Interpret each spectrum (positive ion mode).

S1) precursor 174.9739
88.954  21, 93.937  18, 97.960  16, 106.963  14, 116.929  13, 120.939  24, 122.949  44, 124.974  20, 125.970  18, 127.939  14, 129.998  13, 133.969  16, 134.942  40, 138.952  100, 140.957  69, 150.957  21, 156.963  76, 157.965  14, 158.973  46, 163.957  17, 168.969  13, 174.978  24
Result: Ion formula probably C2H7O5S2+. Some main peaks are unassigned, so the spectrum may be mixed. Retention 1.6 min.

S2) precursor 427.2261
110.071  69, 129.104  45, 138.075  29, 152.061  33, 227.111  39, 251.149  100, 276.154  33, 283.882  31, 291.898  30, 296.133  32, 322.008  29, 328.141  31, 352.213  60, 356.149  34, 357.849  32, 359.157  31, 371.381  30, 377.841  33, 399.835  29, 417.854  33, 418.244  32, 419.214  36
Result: No formula scored well. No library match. Retention 1.5 min.

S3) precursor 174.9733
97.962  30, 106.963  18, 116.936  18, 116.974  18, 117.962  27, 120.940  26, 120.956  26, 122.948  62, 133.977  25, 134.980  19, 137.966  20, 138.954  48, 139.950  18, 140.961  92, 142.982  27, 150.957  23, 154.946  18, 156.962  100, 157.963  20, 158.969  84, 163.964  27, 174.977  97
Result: Likely inorganic or metal-containing ion. Retention 1.6 min.

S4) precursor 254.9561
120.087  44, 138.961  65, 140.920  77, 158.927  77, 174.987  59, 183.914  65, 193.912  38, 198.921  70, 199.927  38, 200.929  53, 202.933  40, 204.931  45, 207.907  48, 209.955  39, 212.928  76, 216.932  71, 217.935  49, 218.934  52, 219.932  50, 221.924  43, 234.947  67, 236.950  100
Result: Likely inorganic or metal-containing ion. Retention 1.6 min.

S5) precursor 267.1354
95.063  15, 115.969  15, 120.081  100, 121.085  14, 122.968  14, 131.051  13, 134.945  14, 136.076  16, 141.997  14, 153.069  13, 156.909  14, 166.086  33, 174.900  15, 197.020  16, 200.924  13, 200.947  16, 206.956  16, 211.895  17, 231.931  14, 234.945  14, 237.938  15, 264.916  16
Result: Ion formula probably C13H19N2O4+. A better scan would help confirm this. Some main peaks are unassigned, so the spectrum may be mixed. Retention 1.4 min.

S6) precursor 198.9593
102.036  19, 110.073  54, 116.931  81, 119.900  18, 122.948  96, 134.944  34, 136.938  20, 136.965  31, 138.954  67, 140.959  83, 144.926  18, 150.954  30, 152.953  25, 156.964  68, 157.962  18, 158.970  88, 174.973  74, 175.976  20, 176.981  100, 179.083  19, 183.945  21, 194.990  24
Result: Likely inorganic or metal-containing ion. Retention 1.3 min.

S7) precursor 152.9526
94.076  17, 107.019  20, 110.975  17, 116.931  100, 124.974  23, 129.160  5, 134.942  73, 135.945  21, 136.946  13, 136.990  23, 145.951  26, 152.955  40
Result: Likely inorganic or metal-containing ion. Retention 1.6 min.

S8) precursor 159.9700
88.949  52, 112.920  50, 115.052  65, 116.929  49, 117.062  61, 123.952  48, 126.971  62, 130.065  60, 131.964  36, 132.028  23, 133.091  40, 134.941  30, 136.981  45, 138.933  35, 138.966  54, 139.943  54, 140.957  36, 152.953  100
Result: Likely inorganic or metal-containing ion. Retention 1.5 min.

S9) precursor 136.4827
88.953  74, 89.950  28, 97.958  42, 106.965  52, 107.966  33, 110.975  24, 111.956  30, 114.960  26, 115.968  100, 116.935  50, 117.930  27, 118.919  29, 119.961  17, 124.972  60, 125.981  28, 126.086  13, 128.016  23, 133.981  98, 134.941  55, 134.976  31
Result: Likely inorganic or metal-containing ion. Retention 1.6 min.

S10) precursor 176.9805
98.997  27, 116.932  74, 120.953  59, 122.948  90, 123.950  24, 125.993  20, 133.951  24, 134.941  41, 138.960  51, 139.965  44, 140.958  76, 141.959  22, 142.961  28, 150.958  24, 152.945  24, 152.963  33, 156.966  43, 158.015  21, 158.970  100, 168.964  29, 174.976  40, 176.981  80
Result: Likely inorganic or metal-containing ion. Retention 1.4 min.

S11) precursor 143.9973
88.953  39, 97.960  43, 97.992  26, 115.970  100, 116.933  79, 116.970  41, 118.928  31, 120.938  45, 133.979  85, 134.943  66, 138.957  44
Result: Likely inorganic or metal-containing ion. Retention 1.6 min.

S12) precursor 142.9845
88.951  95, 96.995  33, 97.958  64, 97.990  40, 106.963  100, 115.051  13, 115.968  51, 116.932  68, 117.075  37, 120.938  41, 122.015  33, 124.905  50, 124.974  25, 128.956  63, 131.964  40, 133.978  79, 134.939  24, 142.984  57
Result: Likely formula C2H6O3S2 ([M+H]+, ion C2H7O3S2+). Some main peaks are unassigned, so the spectrum may be mixed. Retention 1.5 min.

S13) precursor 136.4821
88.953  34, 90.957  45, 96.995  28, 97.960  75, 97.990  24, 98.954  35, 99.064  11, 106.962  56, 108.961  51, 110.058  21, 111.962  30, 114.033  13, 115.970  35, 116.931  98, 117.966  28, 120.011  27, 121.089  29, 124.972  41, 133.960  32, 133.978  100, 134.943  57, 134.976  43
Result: Likely inorganic or metal-containing ion. Retention 1.5 min.

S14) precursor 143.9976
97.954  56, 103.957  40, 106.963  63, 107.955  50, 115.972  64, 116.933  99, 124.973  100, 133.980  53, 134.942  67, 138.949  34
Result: Likely inorganic or metal-containing ion. Retention 1.6 min.

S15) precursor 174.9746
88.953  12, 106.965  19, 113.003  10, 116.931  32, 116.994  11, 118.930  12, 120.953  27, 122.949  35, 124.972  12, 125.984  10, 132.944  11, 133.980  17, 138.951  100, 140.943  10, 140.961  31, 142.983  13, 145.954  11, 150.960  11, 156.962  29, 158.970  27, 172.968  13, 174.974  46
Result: Likely inorganic or metal-containing ion. Retention 1.5 min.

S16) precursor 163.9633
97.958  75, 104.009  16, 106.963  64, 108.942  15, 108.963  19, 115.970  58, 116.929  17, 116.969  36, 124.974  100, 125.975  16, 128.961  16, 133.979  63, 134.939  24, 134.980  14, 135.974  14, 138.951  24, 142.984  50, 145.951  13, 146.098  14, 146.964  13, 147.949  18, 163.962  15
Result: Likely inorganic or metal-containing ion. Retention 1.6 min.

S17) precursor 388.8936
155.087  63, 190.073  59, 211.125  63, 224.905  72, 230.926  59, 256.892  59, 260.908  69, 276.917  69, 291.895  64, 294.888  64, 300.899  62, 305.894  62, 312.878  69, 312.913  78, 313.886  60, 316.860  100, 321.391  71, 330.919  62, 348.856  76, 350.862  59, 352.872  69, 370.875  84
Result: Likely inorganic or metal-containing ion. Retention 1.4 min.

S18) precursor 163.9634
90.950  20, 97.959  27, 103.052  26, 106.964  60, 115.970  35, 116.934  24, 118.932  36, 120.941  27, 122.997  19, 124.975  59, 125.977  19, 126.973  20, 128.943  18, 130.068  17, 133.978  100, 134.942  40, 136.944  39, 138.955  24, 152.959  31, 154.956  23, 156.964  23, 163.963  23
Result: Likely inorganic or metal-containing ion. Retention 1.5 min.

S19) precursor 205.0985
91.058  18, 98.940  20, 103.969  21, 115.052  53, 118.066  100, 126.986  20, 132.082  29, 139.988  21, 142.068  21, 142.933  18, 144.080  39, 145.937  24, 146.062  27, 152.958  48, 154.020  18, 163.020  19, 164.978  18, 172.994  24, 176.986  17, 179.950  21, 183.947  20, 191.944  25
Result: [M+H]+ of C11H12N2O2; best candidate, uncertain: Tryptophan, NC(Cc1c[nH]c2ccccc12)C(=O)O. Some main peaks are unassigned, so the spectrum may be mixed. Retention 1.6 min.

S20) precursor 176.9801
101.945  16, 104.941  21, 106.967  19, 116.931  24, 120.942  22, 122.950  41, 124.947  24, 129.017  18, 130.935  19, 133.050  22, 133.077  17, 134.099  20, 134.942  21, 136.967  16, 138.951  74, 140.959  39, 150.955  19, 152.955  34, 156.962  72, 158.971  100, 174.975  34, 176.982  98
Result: Likely inorganic or metal-containing ion. Retention 1.3 min.

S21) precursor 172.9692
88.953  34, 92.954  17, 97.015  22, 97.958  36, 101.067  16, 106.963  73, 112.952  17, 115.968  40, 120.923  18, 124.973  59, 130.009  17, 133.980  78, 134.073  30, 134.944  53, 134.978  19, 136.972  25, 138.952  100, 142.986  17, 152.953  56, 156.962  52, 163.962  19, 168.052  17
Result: Likely inorganic or metal-containing ion. Retention 1.6 min.

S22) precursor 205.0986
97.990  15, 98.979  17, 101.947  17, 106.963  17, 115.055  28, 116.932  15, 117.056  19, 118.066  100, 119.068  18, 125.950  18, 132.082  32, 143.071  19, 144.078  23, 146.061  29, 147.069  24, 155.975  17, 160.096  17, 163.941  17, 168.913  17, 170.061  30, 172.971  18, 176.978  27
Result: [M+H]+ of C11H12N2O2; best candidate, uncertain: Tryptophan, NC(Cc1c[nH]c2ccccc12)C(=O)O. Some main peaks are unassigned, so the spectrum may be mixed. Retention 1.4 min.

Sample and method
Organism: Homo sapiens
Instrument: maXis
Preparation in this study: Mucus samples analysed by UPLC-MS/MS on a maXis QTOF instrument.
Material: sinus mucus
Study: CF sinusitis samples
Keywords: cystic fibrosis, sinusitis, sputum
